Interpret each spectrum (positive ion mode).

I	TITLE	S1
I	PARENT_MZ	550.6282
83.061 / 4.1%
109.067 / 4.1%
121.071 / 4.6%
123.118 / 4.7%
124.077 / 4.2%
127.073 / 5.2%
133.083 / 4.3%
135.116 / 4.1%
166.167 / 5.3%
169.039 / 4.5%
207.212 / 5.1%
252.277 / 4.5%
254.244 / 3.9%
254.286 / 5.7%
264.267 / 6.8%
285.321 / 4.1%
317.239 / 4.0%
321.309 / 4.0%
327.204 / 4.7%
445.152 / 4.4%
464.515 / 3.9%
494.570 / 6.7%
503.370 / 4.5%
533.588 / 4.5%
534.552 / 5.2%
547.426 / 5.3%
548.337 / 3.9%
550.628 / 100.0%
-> Ion formula probably C38H80N+. It comes off at 702 s.

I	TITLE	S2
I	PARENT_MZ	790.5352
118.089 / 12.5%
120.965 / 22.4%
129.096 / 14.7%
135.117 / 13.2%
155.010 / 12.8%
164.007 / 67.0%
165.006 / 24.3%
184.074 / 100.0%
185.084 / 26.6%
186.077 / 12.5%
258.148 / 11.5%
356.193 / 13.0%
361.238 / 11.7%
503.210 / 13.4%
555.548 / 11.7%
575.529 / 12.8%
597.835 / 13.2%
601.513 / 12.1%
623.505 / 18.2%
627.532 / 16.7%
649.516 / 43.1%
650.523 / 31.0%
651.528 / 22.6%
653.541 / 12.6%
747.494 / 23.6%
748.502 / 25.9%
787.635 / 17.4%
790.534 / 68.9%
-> Ion formula probably C43H78NNaO8P+. Class: Glycerophospholipids. Estimated probability 0.75. It comes off at 685 s.
Annotated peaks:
- 135.117: C10H15+
- 164.007: C6H5NaO4+•
- 185.084: C12H11NO+•
- 258.148: C16H20NO2+
- 361.238: C22H33O4+
- 555.548: C37H72NaO+
- 627.532: C39H72NaO4+
- 649.516: C41H70NaO4+
- 650.523: C37H74NNaO4P+
- 747.494: C41H73NaO8P+
- 748.502: C41H74NaO8P+•
- 790.534: C43H78NNaO8P+ (precursor)

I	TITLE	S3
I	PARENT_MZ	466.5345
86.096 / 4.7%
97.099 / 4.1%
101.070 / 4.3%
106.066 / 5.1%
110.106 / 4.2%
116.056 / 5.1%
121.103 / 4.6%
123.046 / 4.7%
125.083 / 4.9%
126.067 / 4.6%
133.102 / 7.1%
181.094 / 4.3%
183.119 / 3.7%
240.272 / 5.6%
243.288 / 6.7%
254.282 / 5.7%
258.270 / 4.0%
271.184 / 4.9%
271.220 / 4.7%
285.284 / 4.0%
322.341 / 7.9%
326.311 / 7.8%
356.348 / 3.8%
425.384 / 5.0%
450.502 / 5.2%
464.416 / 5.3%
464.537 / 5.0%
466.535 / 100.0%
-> Ion formula probably C32H68N+. It comes off at 655 s.

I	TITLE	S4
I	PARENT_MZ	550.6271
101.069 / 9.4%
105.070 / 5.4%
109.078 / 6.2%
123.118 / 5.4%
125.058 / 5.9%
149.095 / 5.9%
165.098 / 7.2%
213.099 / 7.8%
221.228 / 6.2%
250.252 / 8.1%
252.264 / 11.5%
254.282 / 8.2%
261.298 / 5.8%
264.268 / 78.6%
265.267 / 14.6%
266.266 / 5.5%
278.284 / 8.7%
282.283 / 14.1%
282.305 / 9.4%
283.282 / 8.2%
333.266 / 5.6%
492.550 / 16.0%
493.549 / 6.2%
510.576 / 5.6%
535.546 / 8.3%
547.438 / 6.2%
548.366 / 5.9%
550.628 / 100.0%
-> Ion formula probably C38H80N+. It comes off at 670 s.

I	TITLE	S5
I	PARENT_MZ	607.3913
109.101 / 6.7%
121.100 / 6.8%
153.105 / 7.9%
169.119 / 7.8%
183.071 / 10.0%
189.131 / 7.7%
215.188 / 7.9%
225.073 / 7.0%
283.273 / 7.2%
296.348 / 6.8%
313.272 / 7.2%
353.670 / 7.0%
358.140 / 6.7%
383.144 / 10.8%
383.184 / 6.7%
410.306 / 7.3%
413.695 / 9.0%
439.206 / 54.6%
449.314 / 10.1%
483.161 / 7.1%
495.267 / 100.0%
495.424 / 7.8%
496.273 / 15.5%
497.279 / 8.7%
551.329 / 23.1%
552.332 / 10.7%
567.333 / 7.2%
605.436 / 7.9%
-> Ion formula probably C38H56O4P+. Estimated probability 0.85. It comes off at 739 s.
Annotated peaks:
- 109.101: C8H13+
- 439.206: C26H32O4P+
- 495.267: C30H40O4P+
- 551.329: C34H48O4P+

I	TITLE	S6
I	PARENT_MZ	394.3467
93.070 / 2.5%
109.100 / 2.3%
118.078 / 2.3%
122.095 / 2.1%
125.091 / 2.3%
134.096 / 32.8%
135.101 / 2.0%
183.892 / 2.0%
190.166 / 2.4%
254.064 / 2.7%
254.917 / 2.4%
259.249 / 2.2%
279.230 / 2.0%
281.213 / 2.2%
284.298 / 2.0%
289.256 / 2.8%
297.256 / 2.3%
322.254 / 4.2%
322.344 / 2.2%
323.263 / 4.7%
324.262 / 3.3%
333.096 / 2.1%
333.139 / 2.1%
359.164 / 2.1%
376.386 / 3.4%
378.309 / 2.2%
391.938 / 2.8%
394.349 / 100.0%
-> Ion formula probably C28H44N+. Class: Benzene and substituted derivatives. Estimated probability 0.65. It comes off at 655 s.
Annotated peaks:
- 93.070: C7H9+
- 134.096: C9H12N+
- 322.254: C23H32N+
- 394.349: C28H44N+ (precursor)
Chance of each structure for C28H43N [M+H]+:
- DODPA, CC(C)(C)CC(C)(C)c1ccc(Nc2ccc(C(C)(C)CC(C)(C)C)cc2)cc1, p=30%
- CCC(C)CC(C)(C)c1ccc(Nc2ccc(C(C)(C)CC(C)(C)C)cc2)cc1, p=4%
- something else, p=66%

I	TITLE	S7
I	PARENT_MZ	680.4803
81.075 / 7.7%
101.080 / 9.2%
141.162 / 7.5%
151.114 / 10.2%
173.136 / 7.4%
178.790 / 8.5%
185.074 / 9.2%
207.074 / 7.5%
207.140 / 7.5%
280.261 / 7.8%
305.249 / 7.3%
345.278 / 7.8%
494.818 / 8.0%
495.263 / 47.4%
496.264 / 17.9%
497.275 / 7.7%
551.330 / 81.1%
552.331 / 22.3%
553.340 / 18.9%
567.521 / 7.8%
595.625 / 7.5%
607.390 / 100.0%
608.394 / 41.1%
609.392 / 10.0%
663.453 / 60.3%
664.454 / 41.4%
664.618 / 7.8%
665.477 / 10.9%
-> Likely Tris(2,4-di-tert-butylphenyl)phosphate, CC(C)(C)c1ccc(OP(=O)(Oc2ccc(C(C)(C)C)cc2C(C)(C)C)Oc2ccc(C(C)(C)C)cc2C(C)(C)C)c(C(C)(C)C)c1 (C42H63O4P, [M+NH4]+). Estimated probability 0.79. It comes off at 702 s.
Annotated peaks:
- 551.330: C34H48O4P+
- 607.390: C38H56O4P+
- 663.453: C42H64O4P+
Chance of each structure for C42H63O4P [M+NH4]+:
- Tris(2,4-di-tert-butylphenyl)phosphate, CC(C)(C)c1ccc(OP(=O)(Oc2ccc(C(C)(C)C)cc2C(C)(C)C)Oc2ccc(C(C)(C)C)cc2C(C)(C)C)c(C(C)(C)C)c1, p=79%
- something else, p=21%

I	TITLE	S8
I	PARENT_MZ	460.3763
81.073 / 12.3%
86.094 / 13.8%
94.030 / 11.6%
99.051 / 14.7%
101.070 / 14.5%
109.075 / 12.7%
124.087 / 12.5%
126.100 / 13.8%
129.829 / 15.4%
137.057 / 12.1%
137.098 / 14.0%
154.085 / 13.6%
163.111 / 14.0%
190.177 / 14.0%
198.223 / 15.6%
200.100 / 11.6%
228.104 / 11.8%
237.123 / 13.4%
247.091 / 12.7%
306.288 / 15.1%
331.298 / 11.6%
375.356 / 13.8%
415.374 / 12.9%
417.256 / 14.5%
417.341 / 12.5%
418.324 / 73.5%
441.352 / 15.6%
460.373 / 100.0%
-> Small ions: 124.087 C6H10N3+. It comes off at 613 s.

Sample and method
Source given for the study: Homo sapiens
Mass spectrometer: maXis
Food sample: FF5
Material: fermented food
Title: CF Sputum vs. Food
